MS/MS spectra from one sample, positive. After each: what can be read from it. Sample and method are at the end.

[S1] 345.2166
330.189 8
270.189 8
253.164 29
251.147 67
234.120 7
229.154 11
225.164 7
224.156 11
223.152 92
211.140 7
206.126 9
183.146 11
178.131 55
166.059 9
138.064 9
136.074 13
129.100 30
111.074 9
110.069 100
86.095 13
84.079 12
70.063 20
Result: Probably not a sample metabolite as such: magnesium adduct ion, MgC13H34N2O5Na+. Estimated probability 0.51. Eluted at 3.7 min.

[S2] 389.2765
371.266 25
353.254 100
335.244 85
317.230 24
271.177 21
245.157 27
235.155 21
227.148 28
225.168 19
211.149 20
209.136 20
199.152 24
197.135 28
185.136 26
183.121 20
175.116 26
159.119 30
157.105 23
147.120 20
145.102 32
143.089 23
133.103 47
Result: Mass differences fit H2O to 371.266, 2 H2O to 353.254, 3 H2O to 335.244. Eluted at 4.9 min.

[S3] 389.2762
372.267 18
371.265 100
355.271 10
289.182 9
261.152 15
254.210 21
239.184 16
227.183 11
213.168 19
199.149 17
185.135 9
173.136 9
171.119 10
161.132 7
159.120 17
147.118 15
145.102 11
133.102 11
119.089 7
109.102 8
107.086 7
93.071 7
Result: Mass differences fit H2O to 371.265. Low-mass fragments fit 161.132 C12H17+, 145.102 C11H13+, 109.102 C8H13+, 107.086 C8H11+. Eluted at 4.6 min.

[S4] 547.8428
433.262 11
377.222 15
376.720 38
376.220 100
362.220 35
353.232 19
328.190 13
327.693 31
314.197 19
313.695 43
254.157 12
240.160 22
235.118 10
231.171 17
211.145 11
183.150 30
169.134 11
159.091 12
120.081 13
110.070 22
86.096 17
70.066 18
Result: Low-mass fragments fit 169.134 C9H17N2O+, 86.096 C5H12N+, 70.066 C4H8N+. Commonly read as 86.096 (leucine or isoleucine immonium), 70.066 (proline immonium), though other structures fit. Eluted at 4.1 min.

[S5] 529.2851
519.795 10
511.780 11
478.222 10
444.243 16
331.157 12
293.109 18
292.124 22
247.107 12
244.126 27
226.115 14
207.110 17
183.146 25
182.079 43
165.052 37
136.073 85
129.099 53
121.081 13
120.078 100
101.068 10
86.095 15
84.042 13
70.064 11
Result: Low-mass fragments fit 86.095 C5H12N+, 70.064 C4H8N+. Commonly read as 86.095 (leucine or isoleucine immonium), though other structures fit. Eluted at 3.8 min.

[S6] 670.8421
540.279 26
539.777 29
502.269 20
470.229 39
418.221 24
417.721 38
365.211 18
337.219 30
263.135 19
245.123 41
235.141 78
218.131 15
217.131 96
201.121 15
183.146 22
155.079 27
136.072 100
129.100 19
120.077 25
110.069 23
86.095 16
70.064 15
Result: Low-mass fragments fit 70.064 C4H8N+. Eluted at 3.8 min.

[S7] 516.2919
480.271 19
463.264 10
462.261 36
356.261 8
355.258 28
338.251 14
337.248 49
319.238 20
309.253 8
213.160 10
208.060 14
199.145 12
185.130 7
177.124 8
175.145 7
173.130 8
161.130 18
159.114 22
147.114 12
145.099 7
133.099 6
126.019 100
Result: Best ion formula, uncertain: C26H44NO7S+. What was isolated is the M+2 isotope of that ion. Eluted at 4.0 min.

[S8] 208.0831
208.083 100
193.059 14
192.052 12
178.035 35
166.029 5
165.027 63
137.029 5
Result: Unknown. Eluted at 5.1 min.

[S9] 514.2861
496.275 14 C26H42NO6S+ loss of H2O
479.268 16
478.265 38
462.260 11
461.256 13
460.254 37 C26H38NO4S+ loss of 3 H2O
354.253 20
353.250 60
336.242 31
335.239 100
317.227 29
307.243 16
253.158 13 C18H21O+
227.143 25 C16H19O+
225.164 11 C17H21+
211.146 11 C16H19+
209.132 12 C16H17+
208.064 15 C7H14NO4S+
199.147 18 C15H19+
159.091 11
126.022 64 C2H8NO3S+
120.080 14
Result: [M+H]+ of C26H43NO7S; a weak lead is 7-oxo-taurodeoxycholate, CC(CCC(=O)NCCS(=O)(=O)O)C1CCC2C3C(=O)CC4CC(O)CCC4(C)C3CC(O)C12C or something close to it. Likely class: Steroids and steroid derivatives. Estimated probability 0.51. Eluted at 4.1 min.
Candidates for C26H43NO7S [M+H]+, with the chance of each: 7-oxo-taurodeoxycholate, CC(CCC(=O)NCCS(=O)(=O)O)C1CCC2C3C(=O)CC4CC(O)CCC4(C)C3CC(O)C12C 0.25; CC(CCC(=O)NCCS(=O)(=O)O)C1CCC23C4C(CC(O)C12C)C1(C)CCC(O)CC1CC43O 0.07; CC(CCC(=O)NCCS(=O)(=O)O)C1CCC2C3C(=O)C(O)C4CC(O)CCC4(C)C3CCC12C (in silico) 0.03; not listed 0.65

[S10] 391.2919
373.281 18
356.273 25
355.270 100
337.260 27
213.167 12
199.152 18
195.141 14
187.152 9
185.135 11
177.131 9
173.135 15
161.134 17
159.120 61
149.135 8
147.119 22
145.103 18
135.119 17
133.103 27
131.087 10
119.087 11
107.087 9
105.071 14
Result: Mass differences fit H2O to 373.281, 2 H2O to 355.270, 3 H2O to 337.260. Eluted at 4.9 min.

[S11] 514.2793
496.269 12 C26H42NO6S+ loss of H2O
479.263 10
478.258 35 C26H40NO5S+ loss of 2 H2O
461.250 12
460.248 36
371.255 10 C24H35O3+
354.248 12
353.245 44 C24H33O2+
352.154 7
336.238 28
335.234 100 C24H31O+
318.228 8
317.224 29 C24H29+
253.156 12
235.147 8 C18H19+
227.141 27 C16H19O+
225.162 7 C17H21+
209.130 9 C16H17+
208.062 10 C7H14NO4S+ from *C(C)CCC(=O)NCCS(=O)(=O)O
199.146 11 C15H19+
126.020 35 C2H8NO3S+
120.079 7
Result: [M+H]+ of C26H43NO7S, probably 7-oxo-taurodeoxycholate, CC(CCC(=O)NCCS(=O)(=O)O)C1CCC2C3C(=O)CC4CC(O)CCC4(C)C3CC(O)C12C. Likely class: Steroids and steroid derivatives. Estimated probability 0.70. Eluted at 4.1 min.
Candidates for C26H43NO7S [M+H]+, with the chance of each: 7-oxo-taurodeoxycholate, CC(CCC(=O)NCCS(=O)(=O)O)C1CCC2C3C(=O)CC4CC(O)CCC4(C)C3CC(O)C12C 0.70; not listed 0.30

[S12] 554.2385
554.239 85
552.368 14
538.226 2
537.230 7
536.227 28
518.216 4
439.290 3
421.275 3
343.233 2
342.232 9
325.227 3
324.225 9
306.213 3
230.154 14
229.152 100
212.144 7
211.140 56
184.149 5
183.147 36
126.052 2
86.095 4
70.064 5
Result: Mass differences fit H2O to 536.227. Low-mass fragments fit 70.064 C4H8N+. Eluted at 4.1 min.

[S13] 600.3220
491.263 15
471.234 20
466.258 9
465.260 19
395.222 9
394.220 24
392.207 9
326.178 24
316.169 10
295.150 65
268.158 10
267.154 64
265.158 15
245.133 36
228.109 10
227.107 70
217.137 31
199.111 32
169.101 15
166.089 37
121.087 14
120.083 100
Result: Low-mass fragments fit 169.101 C13H13+. Eluted at 4.8 min.

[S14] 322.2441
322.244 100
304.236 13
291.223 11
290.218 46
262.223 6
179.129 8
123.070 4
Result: Mass differences fit CH4O to 290.218, C2H4O2 to 262.223. Eluted at 4.8 min.

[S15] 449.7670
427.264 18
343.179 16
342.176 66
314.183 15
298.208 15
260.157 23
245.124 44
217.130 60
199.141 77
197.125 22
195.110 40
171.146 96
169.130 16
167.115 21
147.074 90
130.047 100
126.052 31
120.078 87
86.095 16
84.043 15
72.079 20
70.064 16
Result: Low-mass fragments fit 72.079 C4H10N+, 70.064 C4H8N+. Commonly read as 70.064 (proline immonium), though other structures fit. Eluted at 4.1 min.

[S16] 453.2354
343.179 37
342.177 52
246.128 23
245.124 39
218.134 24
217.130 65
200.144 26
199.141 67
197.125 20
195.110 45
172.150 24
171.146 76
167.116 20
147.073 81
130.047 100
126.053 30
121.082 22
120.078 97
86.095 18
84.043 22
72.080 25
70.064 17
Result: Low-mass fragments fit 86.095 C5H12N+, 72.080 C4H10N+, 70.064 C4H8N+. Commonly read as 86.095 (leucine or isoleucine immonium), 70.064 (proline immonium), though other structures fit. Eluted at 4.1 min.

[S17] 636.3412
613.376 16
612.374 40
584.376 20
561.294 18 C33H41N2O6+ loss of CH5N3O
536.229 16 C28H32N4O7+•
529.269 21 C32H37N2O5+
499.292 12
420.735 13
329.675 25
284.136 42 C11H18N5O4+
279.130 100
256.141 41 C10H18N5O3+
246.143 38 C10H20N3O4+
233.127 11 C13H17N2O2+
228.137 11 C15H18NO+
211.115 13
159.089 31
147.074 88
136.073 16
130.060 38 C4H8N3O2+
86.095 14
70.064 15 C4H8N+
Result: Best ion formula, uncertain: C34H46N5O7+. The call may need more than this one scan. Estimated probability 0.62. Eluted at 3.9 min.

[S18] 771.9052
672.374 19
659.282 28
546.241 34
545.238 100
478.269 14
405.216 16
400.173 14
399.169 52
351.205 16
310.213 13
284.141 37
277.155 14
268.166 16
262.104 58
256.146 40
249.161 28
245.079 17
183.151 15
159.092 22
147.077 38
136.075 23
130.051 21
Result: Unassigned. Eluted at 4.1 min.

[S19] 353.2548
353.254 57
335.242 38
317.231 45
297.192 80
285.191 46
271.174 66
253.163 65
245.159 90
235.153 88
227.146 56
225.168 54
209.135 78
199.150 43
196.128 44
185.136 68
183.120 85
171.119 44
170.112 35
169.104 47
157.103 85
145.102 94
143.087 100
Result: Mass differences fit H2O to 335.242, 2 H2O to 317.231, C4H8 to 297.192, C5H8 to 285.191. Eluted at 4.9 min.

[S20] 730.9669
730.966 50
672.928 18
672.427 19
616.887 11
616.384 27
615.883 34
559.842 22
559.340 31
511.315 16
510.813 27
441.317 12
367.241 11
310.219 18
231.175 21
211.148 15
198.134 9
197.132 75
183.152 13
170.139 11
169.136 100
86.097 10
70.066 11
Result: Low-mass fragments fit 86.097 C5H12N+, 70.066 C4H8N+. Eluted at 4.4 min.

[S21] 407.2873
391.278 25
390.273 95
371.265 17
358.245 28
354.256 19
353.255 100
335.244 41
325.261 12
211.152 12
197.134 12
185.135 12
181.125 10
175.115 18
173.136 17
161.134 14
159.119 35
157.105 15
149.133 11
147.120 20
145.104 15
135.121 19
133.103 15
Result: Mass differences fit 2 H2O to 371.265, 3 H2O to 353.255. Low-mass fragments fit 149.133 C11H17+. Eluted at 5.1 min.

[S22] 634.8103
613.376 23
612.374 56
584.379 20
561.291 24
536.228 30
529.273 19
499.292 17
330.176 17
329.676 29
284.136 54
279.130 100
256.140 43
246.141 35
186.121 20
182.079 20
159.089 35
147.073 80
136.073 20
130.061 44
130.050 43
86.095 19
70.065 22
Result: Low-mass fragments fit 130.050 C5H8NO3+, 86.095 C5H12N+, 70.065 C4H8N+. Commonly read as 86.095 (leucine or isoleucine immonium), 70.065 (proline immonium), though other structures fit. Eluted at 3.9 min.

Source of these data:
Sample origin: Mus musculus
MS platform: impact
Preparation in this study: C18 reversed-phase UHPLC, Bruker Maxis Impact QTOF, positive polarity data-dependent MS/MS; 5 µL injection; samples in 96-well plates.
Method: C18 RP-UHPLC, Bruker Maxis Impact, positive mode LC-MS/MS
